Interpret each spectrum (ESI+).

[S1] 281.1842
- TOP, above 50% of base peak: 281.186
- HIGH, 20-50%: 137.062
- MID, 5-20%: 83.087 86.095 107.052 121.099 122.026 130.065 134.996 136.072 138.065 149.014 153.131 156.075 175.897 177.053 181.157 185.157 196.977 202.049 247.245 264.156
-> Tentative composition C15H25N2O3+. A better scan would help confirm this. RT = 1.4 min

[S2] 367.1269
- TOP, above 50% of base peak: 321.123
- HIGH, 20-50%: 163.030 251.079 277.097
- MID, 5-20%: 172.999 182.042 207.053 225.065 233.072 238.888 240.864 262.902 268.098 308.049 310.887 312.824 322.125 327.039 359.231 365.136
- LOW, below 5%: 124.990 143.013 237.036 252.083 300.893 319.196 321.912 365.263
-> Mass differences fit CH2O2 to 321.123. Candidate ion formulas, none certain: C18H18F3N2O3+ (score 0.41, explains 57%). RT = 1.7 min

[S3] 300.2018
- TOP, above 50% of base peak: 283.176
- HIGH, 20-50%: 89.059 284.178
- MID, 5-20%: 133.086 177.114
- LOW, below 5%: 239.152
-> [M+NH4]+ of C12H26O7; best candidate, uncertain: Hexaethylene glycol, OCCOCCOCCOCCOCCOCCO. This ion alone may not settle the call. Confidence 0.53. RT = 1.7 min.
Peaks:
283.176 = C12H27O7+ (loss of NH3)
133.086 = C6H13O3+
89.059 = C4H9O2+

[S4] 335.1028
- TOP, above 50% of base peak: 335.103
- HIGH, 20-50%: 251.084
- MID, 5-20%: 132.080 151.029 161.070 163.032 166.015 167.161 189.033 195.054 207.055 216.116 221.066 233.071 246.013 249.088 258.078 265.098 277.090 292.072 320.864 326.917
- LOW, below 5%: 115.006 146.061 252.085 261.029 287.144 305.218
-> No annotation. RT = 1.8 min

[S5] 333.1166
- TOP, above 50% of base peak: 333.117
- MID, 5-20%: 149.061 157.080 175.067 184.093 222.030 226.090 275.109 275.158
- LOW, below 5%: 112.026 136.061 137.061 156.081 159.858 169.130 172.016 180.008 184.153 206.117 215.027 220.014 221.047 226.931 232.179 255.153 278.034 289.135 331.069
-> No annotation. RT = 1.9 min

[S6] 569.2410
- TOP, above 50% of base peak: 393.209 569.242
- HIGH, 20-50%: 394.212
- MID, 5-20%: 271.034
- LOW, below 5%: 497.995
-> Ion C22H42NaO15+, likely [M+Na]+ of C22H42O15; structure open. A better scan would help confirm this. Confidence 0.77. RT = 2.2 min.
Structure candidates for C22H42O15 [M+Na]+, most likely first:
11% O=C(O)C1OC(OCCOCCOCCOCCOCCOCCOCCOCCO)C(O)C(O)C1O (in silico)
89% not listed
Peaks:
569.242 = C22H42NaO15+ (precursor)
393.209 = C16H34NaO9+

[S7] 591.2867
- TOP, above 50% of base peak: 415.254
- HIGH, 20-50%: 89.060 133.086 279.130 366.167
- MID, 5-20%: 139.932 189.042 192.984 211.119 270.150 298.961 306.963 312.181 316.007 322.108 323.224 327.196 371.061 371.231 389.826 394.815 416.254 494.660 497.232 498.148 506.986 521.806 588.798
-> Mass differences fit C6H8O6 to 415.254. Low-mass fragments fit 89.060 C4H9O2+. Commonly read as 89.060 (polyethylene glycol unit), though other structures fit. RT = 2.3 min

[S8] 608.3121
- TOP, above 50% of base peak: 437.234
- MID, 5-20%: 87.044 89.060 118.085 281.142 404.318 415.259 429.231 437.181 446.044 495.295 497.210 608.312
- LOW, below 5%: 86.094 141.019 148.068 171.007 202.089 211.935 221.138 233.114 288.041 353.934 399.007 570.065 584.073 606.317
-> Low-mass fragments fit 118.085 C5H12NO2+, 89.060 C4H9O2+, 87.044 C4H7O2+. RT = 2.3 min

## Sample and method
Source: Homo sapiens
Acquired on: impact
Sample metadata: clinical group: healthy; extract: ethanol-water (9:1); time: day 18; method: C18 reverse phase, ESI positive, Maxis Impact HD; material: feces
Project: Malawi Legume Study
